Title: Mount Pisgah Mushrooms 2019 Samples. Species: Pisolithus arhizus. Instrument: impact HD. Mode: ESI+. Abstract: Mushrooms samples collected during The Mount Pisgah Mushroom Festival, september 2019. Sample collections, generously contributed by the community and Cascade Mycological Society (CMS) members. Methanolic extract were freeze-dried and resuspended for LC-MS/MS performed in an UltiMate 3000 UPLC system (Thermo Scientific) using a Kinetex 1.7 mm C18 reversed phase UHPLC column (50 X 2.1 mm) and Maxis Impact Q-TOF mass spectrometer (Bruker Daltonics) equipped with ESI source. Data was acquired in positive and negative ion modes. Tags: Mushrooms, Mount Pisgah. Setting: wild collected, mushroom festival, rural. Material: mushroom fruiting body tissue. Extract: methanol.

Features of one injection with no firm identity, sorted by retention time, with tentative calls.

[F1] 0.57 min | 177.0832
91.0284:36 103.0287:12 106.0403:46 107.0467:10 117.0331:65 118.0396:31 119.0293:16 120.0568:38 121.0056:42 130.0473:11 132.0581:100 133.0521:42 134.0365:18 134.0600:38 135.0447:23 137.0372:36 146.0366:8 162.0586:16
Formula: undetermined. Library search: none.

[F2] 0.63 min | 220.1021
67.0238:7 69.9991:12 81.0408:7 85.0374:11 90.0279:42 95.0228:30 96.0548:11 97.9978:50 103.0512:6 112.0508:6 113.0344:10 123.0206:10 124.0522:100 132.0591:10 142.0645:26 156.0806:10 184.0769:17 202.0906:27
Mass differences fit H2O to 202.0906. Low-mass fragments fit 113.0344 C4H5N2O2+. Formula: undetermined. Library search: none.

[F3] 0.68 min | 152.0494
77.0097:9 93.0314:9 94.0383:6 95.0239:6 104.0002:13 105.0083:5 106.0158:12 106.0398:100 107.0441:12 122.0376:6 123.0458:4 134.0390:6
Formula: undetermined. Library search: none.

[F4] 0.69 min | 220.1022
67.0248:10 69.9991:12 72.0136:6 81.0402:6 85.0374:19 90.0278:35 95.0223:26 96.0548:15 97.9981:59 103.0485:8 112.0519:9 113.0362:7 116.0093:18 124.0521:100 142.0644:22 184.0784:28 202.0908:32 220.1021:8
Mass differences fit H2O to 202.0908. Formula: undetermined. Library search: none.

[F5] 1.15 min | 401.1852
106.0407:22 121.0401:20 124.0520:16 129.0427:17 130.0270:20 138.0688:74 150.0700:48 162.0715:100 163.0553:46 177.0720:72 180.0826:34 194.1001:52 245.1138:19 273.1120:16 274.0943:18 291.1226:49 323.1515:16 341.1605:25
Formula: undetermined. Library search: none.

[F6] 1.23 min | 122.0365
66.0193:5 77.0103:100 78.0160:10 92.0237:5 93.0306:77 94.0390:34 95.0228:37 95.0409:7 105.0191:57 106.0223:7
Formula: undetermined. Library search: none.

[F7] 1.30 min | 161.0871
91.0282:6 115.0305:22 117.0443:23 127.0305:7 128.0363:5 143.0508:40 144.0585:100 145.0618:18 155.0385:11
Likely calcium adduct ion: CaC6H17O2+.

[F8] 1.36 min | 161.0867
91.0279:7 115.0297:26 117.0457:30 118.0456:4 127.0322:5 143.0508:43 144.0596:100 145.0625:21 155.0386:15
Likely calcium adduct ion: CaC6H17O2+.

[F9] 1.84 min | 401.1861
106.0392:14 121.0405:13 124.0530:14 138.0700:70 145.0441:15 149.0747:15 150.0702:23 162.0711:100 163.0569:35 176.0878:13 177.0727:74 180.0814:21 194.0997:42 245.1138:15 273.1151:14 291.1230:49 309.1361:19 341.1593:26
Low-mass fragments fit 106.0392 C5H4N3+. Formula: undetermined. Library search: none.

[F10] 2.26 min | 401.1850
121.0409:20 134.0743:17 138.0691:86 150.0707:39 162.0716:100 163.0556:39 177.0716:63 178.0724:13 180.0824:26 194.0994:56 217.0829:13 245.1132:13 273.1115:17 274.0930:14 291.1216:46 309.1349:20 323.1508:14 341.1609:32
Formula: undetermined. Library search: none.

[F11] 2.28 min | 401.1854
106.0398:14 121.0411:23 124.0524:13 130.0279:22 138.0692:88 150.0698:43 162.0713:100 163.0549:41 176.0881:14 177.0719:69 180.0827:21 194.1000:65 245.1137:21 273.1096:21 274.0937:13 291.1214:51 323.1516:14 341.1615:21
Low-mass fragments fit 106.0398 C5H4N3+. Formula: undetermined. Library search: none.

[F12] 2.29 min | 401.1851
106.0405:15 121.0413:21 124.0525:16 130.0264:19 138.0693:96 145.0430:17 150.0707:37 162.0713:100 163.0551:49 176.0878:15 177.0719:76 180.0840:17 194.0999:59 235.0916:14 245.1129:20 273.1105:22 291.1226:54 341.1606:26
Low-mass fragments fit 163.0551 C13H7+. Formula: undetermined. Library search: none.

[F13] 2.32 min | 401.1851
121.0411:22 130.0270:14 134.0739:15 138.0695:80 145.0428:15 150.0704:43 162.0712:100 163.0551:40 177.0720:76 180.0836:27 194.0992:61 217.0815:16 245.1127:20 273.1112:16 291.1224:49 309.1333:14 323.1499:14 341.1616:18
Mass differences fit C2H4O2 to 341.1616. Formula: undetermined. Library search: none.

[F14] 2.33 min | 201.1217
130.0422:43 143.0522:5 144.0581:10 154.0437:4 156.0608:6 171.0721:36[C8H9F2N2+] 185.0902:12 186.0970:100[C9H12F2N2+•] 187.1003:12
Ion formula probably C10H15F2N2+.

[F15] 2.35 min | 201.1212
130.0424:40 131.0469:5 143.0507:7 144.0592:11 158.9475:4 171.0710:31 172.0758:4 185.0883:13[C9H11F2N2+] 186.0967:100[C9H12F2N2+•] 187.0986:11
Ion formula probably C10H15F2N2+.

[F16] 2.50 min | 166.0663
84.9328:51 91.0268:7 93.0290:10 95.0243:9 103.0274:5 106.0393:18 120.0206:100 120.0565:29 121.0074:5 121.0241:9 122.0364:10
Formula: undetermined. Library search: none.

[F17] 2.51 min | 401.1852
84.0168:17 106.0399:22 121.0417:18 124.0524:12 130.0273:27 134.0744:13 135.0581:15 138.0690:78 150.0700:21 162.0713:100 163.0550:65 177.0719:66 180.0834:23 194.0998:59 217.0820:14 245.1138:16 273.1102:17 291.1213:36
Low-mass fragments fit 163.0550 C13H7+, 106.0399 C5H4N3+. Formula: undetermined. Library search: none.

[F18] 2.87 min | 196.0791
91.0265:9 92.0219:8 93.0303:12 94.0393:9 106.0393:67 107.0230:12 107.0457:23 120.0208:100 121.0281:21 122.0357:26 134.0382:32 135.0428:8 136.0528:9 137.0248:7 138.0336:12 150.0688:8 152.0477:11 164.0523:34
Mass differences fit CH4O to 164.0523. Formula: undetermined. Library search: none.

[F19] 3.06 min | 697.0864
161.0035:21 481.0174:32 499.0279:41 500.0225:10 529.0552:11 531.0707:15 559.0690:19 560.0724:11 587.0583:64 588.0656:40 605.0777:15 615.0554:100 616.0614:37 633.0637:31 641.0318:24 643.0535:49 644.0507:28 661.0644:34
Mass differences fit 2 H2O to 661.0644, 3 H2O to 643.0535. Formula: undetermined. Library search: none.

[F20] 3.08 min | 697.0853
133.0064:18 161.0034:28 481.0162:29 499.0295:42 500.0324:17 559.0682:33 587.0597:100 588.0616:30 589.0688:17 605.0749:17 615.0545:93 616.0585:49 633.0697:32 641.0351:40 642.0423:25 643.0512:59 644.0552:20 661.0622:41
Mass differences fit 2 H2O to 661.0622, 3 H2O to 643.0512, CH2O2 + H2O to 633.0697. Formula: undetermined. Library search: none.

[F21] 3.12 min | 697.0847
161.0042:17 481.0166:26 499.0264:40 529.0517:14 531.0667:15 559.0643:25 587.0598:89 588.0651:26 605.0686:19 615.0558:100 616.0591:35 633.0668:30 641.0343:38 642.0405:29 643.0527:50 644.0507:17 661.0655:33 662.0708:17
Mass differences fit 3 H2O to 643.0527, CH2O2 + H2O to 633.0668. Formula: undetermined. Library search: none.

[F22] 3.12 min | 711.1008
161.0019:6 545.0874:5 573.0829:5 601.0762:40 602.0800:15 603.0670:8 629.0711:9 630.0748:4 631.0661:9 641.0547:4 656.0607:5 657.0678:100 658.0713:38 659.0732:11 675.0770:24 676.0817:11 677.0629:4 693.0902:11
Mass differences fit H2O to 693.0902, 2 H2O to 675.0770, 3 H2O to 657.0678. Formula: undetermined. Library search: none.

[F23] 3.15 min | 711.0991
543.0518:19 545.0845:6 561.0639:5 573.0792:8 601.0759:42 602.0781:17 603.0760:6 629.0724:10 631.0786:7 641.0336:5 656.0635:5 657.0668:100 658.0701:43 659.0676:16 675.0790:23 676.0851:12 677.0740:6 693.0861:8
Mass differences fit 2 H2O to 675.0790, 3 H2O to 657.0668. Candidate ion formulas, none certain: C24H27N2O23+ (score 0.09, explains 100%). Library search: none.

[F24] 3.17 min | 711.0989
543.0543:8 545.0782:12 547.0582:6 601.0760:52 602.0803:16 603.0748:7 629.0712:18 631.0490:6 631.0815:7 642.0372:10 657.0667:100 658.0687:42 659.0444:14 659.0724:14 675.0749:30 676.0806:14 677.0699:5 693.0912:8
Mass differences fit 2 H2O to 675.0749, 3 H2O to 657.0667. Formula: undetermined. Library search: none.

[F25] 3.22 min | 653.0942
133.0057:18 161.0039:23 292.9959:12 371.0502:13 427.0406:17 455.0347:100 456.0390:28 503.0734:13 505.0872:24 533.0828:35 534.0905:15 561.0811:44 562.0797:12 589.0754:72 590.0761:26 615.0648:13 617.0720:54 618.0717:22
Mass differences fit 2 H2O to 617.0720, CH2O2 + H2O to 589.0754. Formula: undetermined. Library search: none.
